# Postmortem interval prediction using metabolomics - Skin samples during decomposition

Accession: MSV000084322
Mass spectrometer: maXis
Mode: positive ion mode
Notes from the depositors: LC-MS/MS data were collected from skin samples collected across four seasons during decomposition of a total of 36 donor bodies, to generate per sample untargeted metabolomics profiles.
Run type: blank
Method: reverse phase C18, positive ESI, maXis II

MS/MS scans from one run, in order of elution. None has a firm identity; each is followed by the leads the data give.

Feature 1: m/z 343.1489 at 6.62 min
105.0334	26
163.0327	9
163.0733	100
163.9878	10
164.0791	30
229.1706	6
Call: Ion formula probably C20H23O5+. A better scan would help confirm this. Much of the strong signal is not assigned to this ion.

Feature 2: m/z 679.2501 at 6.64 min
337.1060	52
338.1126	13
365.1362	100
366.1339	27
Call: Formula candidates: C40H39O10+, score 0.17. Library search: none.

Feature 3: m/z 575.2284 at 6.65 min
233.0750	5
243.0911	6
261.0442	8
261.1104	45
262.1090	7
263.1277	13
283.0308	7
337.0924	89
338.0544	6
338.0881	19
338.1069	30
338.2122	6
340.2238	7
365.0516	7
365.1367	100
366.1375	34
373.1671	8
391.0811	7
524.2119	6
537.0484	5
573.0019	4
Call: Ion formula probably C31H36NaO9+. A better scan would help confirm this.
Annotated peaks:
373.1671: C21H25O6+

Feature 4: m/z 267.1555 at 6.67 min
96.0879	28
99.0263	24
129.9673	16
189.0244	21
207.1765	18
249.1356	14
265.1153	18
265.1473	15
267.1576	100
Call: Ion formula probably C15H23O4+. A better scan would help confirm this.

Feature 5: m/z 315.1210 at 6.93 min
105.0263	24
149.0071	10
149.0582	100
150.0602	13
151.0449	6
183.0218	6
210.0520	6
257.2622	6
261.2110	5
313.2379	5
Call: Tentatively Diethylene glycol dibenzoate, O=C(OCCOCCOC(=O)c1ccccc1)c1ccccc1 (C18H18O5, [M+H]+).
Annotated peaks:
149.0582: C9H9O2+
Candidates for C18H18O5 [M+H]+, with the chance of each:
0.65 Diethylene glycol dibenzoate, O=C(OCCOCCOC(=O)c1ccccc1)c1ccccc1
0.35 not listed

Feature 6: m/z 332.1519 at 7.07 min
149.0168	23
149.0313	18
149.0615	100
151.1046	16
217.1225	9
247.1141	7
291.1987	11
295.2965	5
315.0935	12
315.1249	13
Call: Ion formula probably C18H22NO5+. A better scan would help confirm this.
Annotated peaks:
149.0615: C9H9O2+
217.1225: C14H17O2+
315.1249: C18H19O5+
Candidates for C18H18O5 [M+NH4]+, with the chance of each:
0.24 Diethylene glycol dibenzoate, O=C(OCCOCCOC(=O)c1ccccc1)c1ccccc1
0.76 not listed

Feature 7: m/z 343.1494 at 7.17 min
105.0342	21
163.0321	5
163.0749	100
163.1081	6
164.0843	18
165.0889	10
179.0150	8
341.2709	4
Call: Tentatively Di(propylene glycol) dibenzoate, CC(COCC(C)OC(=O)c1ccccc1)OC(=O)c1ccccc1 (C20H22O5, [M+H]+).
Annotated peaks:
105.0342: C7H5O+
163.0749: C10H11O2+
Candidates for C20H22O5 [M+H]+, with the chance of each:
0.60 Di(propylene glycol) dibenzoate, CC(COCC(C)OC(=O)c1ccccc1)OC(=O)c1ccccc1
0.11 2-(2-benzoyloxypropoxy)propyl benzoate, CC(COC(=O)c1ccccc1)OCC(C)OC(=O)c1ccccc1
0.10 3-(3-benzoyloxypropoxy)propyl benzoate, O=C(OCCCOCCCOC(=O)c1ccccc1)c1ccccc1
0.09 2-(1-benzoyloxypropan-2-yloxy)propyl benzoate, CC(COC(=O)c1ccccc1)OC(C)COC(=O)c1ccccc1
0.10 not listed

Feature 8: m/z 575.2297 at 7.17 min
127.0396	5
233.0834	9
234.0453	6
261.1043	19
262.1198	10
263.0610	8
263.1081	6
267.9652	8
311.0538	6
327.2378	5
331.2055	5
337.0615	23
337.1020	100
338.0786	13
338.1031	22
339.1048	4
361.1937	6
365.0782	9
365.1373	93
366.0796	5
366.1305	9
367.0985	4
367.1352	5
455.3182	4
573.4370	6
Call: Ion formula probably C31H36NaO9+. A better scan would help confirm this.
Annotated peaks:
127.0396: C6H7O3+
233.0834: C13H13O4+
337.1020: C18H18NaO5+

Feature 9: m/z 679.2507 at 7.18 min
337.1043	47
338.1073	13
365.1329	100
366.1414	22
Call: Formula candidates: C40H39O10+, score 0.15. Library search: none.

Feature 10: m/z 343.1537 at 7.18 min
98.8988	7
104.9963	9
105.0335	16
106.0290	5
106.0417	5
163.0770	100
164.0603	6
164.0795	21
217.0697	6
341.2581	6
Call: Tentatively Di(propylene glycol) dibenzoate, CC(COCC(C)OC(=O)c1ccccc1)OC(=O)c1ccccc1 (C20H22O5, [M+H]+).
Annotated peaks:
105.0335: C7H5O+
163.0770: C10H11O2+
Candidates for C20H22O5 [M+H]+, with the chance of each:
0.60 Di(propylene glycol) dibenzoate, CC(COCC(C)OC(=O)c1ccccc1)OC(=O)c1ccccc1
0.11 2-(2-benzoyloxypropoxy)propyl benzoate, CC(COC(=O)c1ccccc1)OCC(C)OC(=O)c1ccccc1
0.10 3-(3-benzoyloxypropoxy)propyl benzoate, O=C(OCCCOCCCOC(=O)c1ccccc1)c1ccccc1
0.09 2-(1-benzoyloxypropan-2-yloxy)propyl benzoate, CC(COC(=O)c1ccccc1)OC(C)COC(=O)c1ccccc1
0.10 not listed

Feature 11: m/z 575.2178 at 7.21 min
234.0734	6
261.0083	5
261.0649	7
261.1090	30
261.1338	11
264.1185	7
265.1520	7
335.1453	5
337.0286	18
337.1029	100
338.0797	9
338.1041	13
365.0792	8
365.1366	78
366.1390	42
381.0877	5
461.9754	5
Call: Ion formula probably C31H36NaO9+. A better scan would help confirm this.
Annotated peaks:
261.1090: C13H18NaO4+
335.1453: C16H24NaO6+
337.0286: C16H10NaO7+
337.1029: C18H18NaO5+

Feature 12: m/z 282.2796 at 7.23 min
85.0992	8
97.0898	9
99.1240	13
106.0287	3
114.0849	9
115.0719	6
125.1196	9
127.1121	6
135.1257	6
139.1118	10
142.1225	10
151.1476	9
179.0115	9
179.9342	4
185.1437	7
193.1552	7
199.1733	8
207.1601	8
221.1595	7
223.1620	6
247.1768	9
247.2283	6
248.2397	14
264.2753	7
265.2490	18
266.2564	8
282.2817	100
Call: Composition C18H36NO+; not identified further. A better scan would help confirm this.

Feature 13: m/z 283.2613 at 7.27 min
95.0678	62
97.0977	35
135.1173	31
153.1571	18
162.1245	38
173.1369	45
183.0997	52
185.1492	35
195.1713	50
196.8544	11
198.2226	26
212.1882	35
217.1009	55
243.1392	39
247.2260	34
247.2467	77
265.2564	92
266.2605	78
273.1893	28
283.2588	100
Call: Ion formula probably C18H35O2+. A better scan would help confirm this. Much of the strong signal is not assigned to this ion.

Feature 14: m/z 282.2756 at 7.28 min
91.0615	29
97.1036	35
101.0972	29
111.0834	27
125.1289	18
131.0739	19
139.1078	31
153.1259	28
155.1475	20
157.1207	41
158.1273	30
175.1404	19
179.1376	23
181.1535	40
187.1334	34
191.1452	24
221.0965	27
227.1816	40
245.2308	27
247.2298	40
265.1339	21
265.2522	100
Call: Composition C18H36NO+; not identified further. A better scan would help confirm this.

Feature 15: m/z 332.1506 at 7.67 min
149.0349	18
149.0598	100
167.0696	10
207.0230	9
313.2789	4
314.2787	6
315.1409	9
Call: Composition C18H22NO5+; not identified further. A better scan would help confirm this.
Annotated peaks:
149.0598: C9H9O2+
167.0696: C9H11O3+

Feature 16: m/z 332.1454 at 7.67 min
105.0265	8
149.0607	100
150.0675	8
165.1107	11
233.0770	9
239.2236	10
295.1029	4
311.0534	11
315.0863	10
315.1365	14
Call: Composition C18H22NO5+; not identified further. A better scan would help confirm this.
Annotated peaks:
149.0607: C9H9O2+
